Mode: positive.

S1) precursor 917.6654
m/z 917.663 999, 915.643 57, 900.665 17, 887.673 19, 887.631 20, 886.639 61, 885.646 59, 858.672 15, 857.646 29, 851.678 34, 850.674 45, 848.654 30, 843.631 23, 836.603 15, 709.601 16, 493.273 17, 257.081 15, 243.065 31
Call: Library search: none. Formula: undetermined. Losses from the precursor: CH4O to 885.646, C2H4O2 to 857.646. RT = 10.4 min

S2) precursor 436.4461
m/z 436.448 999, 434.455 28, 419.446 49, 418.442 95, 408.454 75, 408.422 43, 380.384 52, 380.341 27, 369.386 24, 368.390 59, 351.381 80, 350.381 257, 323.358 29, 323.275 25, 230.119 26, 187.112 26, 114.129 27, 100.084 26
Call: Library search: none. Formula: undetermined. Losses from the precursor: CO to 408.454, C4H8 to 380.384. RT = 10.7 min

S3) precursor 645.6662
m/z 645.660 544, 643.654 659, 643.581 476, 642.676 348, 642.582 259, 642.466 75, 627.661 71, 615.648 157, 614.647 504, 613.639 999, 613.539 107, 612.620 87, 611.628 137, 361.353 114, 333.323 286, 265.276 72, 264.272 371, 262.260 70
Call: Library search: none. Formula candidates: C43H85N2O+ 0.13. RT = 10.8 min

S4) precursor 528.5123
m/z 526.534 52, 512.507 55, 511.502 371, 510.500 999 C36H64N+ (H2O lost), 269.304 44
Call: Best ion formula, uncertain: C36H66NO+. Another ion of the same compound would help confirm this. (p = 0.71). RT = 10.1 min

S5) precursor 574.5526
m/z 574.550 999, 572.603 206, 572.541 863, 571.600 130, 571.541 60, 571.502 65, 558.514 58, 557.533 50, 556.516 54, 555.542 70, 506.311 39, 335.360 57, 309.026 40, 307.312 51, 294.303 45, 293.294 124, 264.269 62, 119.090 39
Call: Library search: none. Formula candidates: C38H72NO2+ 0.18. RT = 10.8 min

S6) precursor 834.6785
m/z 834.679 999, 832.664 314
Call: Best ion formula, uncertain: C50H92NO8+. RT = 10.5 min

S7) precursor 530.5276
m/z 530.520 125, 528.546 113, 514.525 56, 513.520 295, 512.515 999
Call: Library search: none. Formula candidates: C36H68NO+ 0.62. RT = 11.2 min

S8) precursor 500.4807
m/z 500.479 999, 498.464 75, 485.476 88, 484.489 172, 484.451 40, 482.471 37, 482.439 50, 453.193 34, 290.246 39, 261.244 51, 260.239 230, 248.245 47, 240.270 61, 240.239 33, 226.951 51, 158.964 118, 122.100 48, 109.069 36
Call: Best ion formula, uncertain: C34H62NO+. RT = 11.2 min

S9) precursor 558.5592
m/z 556.573 239, 556.527 76, 555.494 41, 542.541 64, 541.561 434 C38H71N+•, 541.494 103, 541.462 107, 540.547 999 C38H70N+ (H2O lost)
Call: Best ion formula, uncertain: C38H72NO+. (p = 0.66). RT = 11.6 min

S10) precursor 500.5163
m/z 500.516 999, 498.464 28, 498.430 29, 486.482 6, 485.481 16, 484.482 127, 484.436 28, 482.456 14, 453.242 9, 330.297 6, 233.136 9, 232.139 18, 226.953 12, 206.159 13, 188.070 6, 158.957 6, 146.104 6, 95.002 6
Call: Best ion formula, uncertain: C35H66N+. This scan alone may not settle the call. RT = 10.5 min

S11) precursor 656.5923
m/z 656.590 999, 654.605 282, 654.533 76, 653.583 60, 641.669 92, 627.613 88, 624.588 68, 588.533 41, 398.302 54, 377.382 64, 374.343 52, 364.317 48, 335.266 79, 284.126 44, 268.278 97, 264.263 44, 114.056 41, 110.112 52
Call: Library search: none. Formula: undetermined. Losses from the precursor: C5H8 to 588.533. By mass alone: 114.056 C5H8NO2+. RT = 11.8 min

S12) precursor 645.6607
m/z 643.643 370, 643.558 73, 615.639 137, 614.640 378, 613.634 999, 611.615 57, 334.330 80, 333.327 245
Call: Reads as inorganic or metal-containing ion. (p = 0.80). RT = 10.3 min

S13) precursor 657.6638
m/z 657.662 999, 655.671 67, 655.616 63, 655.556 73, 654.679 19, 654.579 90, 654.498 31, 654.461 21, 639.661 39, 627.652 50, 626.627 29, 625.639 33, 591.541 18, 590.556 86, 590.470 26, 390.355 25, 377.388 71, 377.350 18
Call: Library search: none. Formula: undetermined. Losses from the precursor: CH2O to 627.652, CH5N to 626.627, CH4O to 625.639. RT = 10.4 min

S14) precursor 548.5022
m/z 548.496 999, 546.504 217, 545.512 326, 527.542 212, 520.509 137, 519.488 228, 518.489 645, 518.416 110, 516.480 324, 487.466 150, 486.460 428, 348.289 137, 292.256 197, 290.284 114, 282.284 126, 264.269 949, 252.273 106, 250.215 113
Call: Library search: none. Formula: undetermined. Losses from the precursor: CO to 520.509, CH4O to 516.480. RT = 11.1 min

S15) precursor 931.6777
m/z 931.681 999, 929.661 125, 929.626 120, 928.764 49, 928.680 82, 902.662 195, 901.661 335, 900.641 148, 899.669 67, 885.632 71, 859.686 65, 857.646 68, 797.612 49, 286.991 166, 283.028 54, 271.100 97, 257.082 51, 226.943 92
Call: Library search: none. Formula: undetermined. Losses from the precursor: CH5N to 900.641. RT = 11.9 min

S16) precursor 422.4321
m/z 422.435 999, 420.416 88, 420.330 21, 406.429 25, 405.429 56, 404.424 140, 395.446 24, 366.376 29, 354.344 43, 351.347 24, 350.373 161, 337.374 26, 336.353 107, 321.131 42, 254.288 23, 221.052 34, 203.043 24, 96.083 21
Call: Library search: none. Formula: undetermined. Losses from the precursor: H2O to 404.424. RT = 10.4 min

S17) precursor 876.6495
m/z 874.633 40, 810.670 110, 809.662 446, 808.664 999, 808.486 47, 807.643 120, 806.651 219, 199.107 124, 198.103 85, 197.078 52 C8H14NaO4+, 184.083 49
Call: Best ion formula, uncertain: C49H91NNaO10+. Another ion of the same compound would help confirm this. (p = 0.70). RT = 10.6 min

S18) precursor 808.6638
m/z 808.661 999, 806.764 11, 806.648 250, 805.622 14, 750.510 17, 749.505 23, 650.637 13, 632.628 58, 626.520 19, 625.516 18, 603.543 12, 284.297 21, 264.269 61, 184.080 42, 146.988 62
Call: Best ion formula, uncertain: C48H90NO8+. RT = 10.5 min

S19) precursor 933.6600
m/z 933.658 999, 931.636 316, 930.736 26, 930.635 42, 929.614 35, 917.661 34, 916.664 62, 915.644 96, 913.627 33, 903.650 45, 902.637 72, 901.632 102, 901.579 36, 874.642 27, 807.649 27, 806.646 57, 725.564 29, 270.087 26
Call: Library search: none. Formula: undetermined. Losses from the precursor: CH2O to 903.650, CH4O to 901.632. RT = 10.3 min

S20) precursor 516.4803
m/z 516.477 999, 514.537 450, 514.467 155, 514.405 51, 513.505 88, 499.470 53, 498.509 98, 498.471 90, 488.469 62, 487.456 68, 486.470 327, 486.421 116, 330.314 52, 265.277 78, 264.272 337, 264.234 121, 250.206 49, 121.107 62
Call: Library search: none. Formula: undetermined. Losses from the precursor: H2O to 498.471, CH2O to 486.470. RT = 10.8 min

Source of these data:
Source given for the study: animalia
Acquired on: maXis
Preparation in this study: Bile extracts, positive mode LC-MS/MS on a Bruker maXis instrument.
Method: positive mode LC-MS/MS, maXis
Material: bile
Data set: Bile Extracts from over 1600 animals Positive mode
